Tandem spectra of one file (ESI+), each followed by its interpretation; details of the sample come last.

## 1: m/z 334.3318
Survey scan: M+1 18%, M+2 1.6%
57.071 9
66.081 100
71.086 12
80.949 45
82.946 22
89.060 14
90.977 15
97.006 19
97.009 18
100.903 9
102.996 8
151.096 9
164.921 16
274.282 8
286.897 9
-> Small ions: 89.060 C4H9O2+, 71.086 C5H11+, 57.071 C4H9+. RT = 3.0 min Energy setting: 27.5.

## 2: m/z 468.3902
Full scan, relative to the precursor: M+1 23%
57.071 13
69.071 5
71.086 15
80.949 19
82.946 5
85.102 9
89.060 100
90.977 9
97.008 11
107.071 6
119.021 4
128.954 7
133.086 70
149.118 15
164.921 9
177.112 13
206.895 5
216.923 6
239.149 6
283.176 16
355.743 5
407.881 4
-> C24H54NO7+; most likely C24H50O7 as [M+NH4]+. No structure assigned. RT = 3.1 min Energy setting: 27.5.
Chance of each structure for C24H50O7 [M+NH4]+: 19% Hexaethylene glycol monododecyl ether, CCCCCCCCCCCCOCCOCCOCCOCCOCCOCCO | 81% not listed
Assigned peaks: m/z 57.071 C4H9+ | m/z 69.071 C5H9+ | m/z 71.086 C5H11+ | m/z 85.102 C6H13+ | m/z 107.071 C4H11O3+ | m/z 149.118 C7H17O3+ | m/z 239.149 C10H23O6+ | m/z 283.176 C12H27O7+

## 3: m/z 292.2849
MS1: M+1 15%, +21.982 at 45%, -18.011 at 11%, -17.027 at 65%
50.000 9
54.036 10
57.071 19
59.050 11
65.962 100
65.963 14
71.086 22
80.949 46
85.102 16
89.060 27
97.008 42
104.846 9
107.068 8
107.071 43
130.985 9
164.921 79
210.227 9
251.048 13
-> Composition C16H38NO3+; not identified further. This scan alone may not settle the call. Some main peaks are unassigned, so the spectrum may be mixed. RT = 3.1 min Energy setting: 27.5.

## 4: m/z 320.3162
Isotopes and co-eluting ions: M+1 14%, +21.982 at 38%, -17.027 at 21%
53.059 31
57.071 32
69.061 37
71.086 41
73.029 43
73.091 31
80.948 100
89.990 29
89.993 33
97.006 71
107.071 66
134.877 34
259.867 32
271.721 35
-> Ion formula probably C18H42NO3+. This scan alone may not settle the call. Some main peaks are unassigned, so the spectrum may be mixed. RT = 3.1 min Energy setting: 27.5.

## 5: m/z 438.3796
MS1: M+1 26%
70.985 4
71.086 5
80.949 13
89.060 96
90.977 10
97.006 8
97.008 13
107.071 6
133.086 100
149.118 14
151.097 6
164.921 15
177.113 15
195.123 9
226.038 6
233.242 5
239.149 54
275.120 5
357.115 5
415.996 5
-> C23H52NO6+; most likely C23H48O6 as [M+NH4]+. No structure assigned. Class: Organooxygen compounds. RT = 3.0 min Energy setting: 27.5.
Chance of each structure for C23H48O6 [M+NH4]+: 13% 2-[2-[2-[2-(2-tridecoxyethoxy)ethoxy]ethoxy]ethoxy]ethanol, CCCCCCCCCCCCCOCCOCCOCCOCCOCCO | 8% CCCCCCCCCCCC(C)OCCOCCOCCOCCOCCO (in silico) | 3% CCCCCCCC(CCCCC)OCCOCCOCCOCCOCCO | 76% not listed
Assigned peaks: m/z 71.086 C5H11+ | m/z 107.071 C4H11O3+ | m/z 149.118 C7H17O3+ | m/z 151.097 C6H15O4+ | m/z 195.123 C8H19O5+ | m/z 239.149 C10H23O6+

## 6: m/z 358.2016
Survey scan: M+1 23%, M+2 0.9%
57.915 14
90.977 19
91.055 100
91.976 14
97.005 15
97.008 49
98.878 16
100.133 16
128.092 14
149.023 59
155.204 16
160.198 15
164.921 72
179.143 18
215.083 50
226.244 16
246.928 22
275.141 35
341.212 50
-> Ion formula probably C21H28NO4+. This spectrum alone may not be enough to confirm it. Some main peaks are unassigned, so the spectrum may be mixed. RT = 3.1 min Energy setting: 27.5.

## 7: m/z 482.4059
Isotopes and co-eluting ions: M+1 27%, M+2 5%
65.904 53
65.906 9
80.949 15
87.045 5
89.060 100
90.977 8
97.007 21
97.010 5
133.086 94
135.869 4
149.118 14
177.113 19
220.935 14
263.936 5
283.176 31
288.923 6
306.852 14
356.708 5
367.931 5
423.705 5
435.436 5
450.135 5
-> C25H56NO7+; most likely C25H52O7 as [M+NH4]+. No structure assigned. RT = 3.0 min Energy setting: 27.5.
Chance of each structure for C25H52O7 [M+NH4]+: 17% CCCCCCCCCCCCCOCCOCCOCCOCCOCCOCCO | 4% CCCCCCCCCCCC(C)OCCOCCOCCOCCOCCOCCO (in silico) | 79% not listed
Assigned peaks: m/z 87.045 C4H7O2+ | m/z 149.118 C7H17O3+ | m/z 283.176 C12H27O7+

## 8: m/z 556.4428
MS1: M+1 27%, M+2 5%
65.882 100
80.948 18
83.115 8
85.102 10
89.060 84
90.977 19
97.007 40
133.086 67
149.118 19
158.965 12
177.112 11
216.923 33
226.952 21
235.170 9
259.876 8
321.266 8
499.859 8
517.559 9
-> Ion formula probably C28H62NO9+. Some main peaks are unassigned, so the spectrum may be mixed. RT = 3.1 min Energy setting: 27.5.

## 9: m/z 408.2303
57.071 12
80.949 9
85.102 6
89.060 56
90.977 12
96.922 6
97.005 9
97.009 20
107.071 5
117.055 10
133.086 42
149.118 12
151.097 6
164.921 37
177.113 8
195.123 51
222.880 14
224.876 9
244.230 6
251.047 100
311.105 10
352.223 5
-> Small ions: 149.118 C7H17O3+, 133.086 C6H13O3+, 117.055 C5H9O3+, 107.071 C4H11O3+, 89.060 C4H9O2+, 85.102 C6H13+, 57.071 C4H9+. Commonly read as 133.086 (polyethylene glycol unit), 89.060 (polyethylene glycol unit), though other structures fit. The spectrum may be mixed. RT = 3.1 min Energy setting: 27.5.

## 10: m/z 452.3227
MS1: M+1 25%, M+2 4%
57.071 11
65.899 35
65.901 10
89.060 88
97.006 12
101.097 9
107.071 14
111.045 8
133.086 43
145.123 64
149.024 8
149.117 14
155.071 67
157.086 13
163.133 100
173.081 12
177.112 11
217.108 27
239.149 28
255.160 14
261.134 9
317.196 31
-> Likely Bis[2-(2-butoxyethoxy)ethyl] hexandioate, CCCCOCCOCCOC(=O)CCCCC(=O)OCCOCCOCCCC (C22H42O8, [M+NH4]+). RT = 3.1 min Energy setting: 27.5.
Chance of each structure for C22H42O8 [M+NH4]+: 71% Bis[2-(2-butoxyethoxy)ethyl] hexandioate, CCCCOCCOCCOC(=O)CCCCC(=O)OCCOCCOCCCC | 29% not listed
Assigned peaks: m/z 57.071 C4H9+ (*CCCC) | m/z 89.060 C4H9O2+ | m/z 101.097 C6H13O+ (*CCOCCCC) | m/z 107.071 C4H11O3+ | m/z 111.045 C6H7O2+ | m/z 133.086 C6H13O3+ | m/z 145.123 C8H17O2+ (*CCOCCOCCCC) | m/z 149.024 C8H5O3+ | m/z 149.117 C7H17O3+ | m/z 155.071 C8H11O3+ | m/z 157.086 C8H13O3+ | m/z 163.133 C8H19O3+ (*OCCOCCOCCCC) | m/z 173.081 C8H13O4+ | m/z 177.112 C8H17O4+ | m/z 217.108 C10H17O5+ | m/z 239.149 C10H23O6+

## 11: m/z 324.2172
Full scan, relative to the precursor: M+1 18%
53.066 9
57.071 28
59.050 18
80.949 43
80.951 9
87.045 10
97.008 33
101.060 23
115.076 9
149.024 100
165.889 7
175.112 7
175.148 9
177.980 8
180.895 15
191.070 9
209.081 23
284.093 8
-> C18H30NO4+; most likely C18H26O4 as [M+NH4]+. No structure assigned. RT = 3.1 min Energy setting: 27.5.
Chance of each structure for C18H26O4 [M+NH4]+: 16% 2-O-heptyl 1-O-propyl benzene-1,2-dicarboxylate, CCCCCCCOC(=O)c1ccccc1C(=O)OCCC | 6% CCCOC(=O)c1ccccc1C(=O)OC(C(C)C)C(C)C | 5% 4-O-heptyl 1-O-propyl benzene-1,4-dicarboxylate, CCCCCCCOC(=O)c1ccc(C(=O)OCCC)cc1 | 3% 3-O-heptyl 1-O-propyl benzene-1,3-dicarboxylate, CCCCCCCOC(=O)c1cccc(C(=O)OCCC)c1 | 70% not listed
Assigned peaks: m/z 57.071 C4H9+ | m/z 59.050 C3H7O+ | m/z 87.045 C4H7O2+ | m/z 101.060 C5H9O2+ | m/z 115.076 C6H11O2+ | m/z 149.024 C8H5O3+ | m/z 175.112 C12H15O+ | m/z 209.081 C11H13O4+

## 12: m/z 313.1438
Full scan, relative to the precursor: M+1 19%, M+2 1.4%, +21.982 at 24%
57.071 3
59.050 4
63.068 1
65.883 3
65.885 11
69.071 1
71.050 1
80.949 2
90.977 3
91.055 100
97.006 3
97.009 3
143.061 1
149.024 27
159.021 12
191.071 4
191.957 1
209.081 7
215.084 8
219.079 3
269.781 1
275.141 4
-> Likely Benzyl butyl phthalate, CCCCOC(=O)c1ccccc1C(=O)OCc1ccccc1 or a close isomer (C19H20O4, [M+H]+). RT = 3.1 min Energy setting: 27.5.
Chance of each structure for C19H20O4 [M+H]+: 82% Benzyl butyl phthalate, CCCCOC(=O)c1ccccc1C(=O)OCc1ccccc1 | 18% not listed
Assigned peaks: m/z 59.050 C3H7O+ | m/z 91.055 C7H7+ | m/z 149.024 C8H5O3+ | m/z 191.071 C11H11O3+ | m/z 209.081 C11H13O4+

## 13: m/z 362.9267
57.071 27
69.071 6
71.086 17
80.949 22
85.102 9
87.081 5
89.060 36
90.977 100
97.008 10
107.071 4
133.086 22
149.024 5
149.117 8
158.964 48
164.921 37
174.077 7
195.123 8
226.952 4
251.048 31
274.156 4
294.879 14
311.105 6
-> Reads as salt cluster ion (C5H5O10Na6+). This scan alone may not settle the call. The spectrum may be mixed. RT = 3.1 min Energy setting: 27.5.

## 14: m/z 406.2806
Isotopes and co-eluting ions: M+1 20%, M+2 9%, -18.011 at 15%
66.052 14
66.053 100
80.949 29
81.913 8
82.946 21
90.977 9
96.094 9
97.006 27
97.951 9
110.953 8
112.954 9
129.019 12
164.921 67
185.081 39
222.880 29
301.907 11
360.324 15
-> Ion formula probably C20H40NO7+. This spectrum alone may not be enough to confirm it. Some main peaks are unassigned, so the spectrum may be mixed. RT = 3.0 min Energy setting: 27.5.

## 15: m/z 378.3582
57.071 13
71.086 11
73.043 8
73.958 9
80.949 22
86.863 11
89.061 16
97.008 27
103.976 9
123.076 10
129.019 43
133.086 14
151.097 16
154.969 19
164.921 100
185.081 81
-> Ion formula probably C21H48NO4+. The spectrum may be mixed. RT = 3.1 min Energy setting: 27.5.

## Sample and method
Organism or sample type: Homo sapiens
MS platform: Thermo Q Exactive Orbitrap
Run details: time: day 12; material: Adipocyte spheroids; extract: hexane phase; treatment: adipogenic differentiation cocktail; method: hexane phase; reversed phase C18; positive mode; strain: TERT-hWA
Dataset: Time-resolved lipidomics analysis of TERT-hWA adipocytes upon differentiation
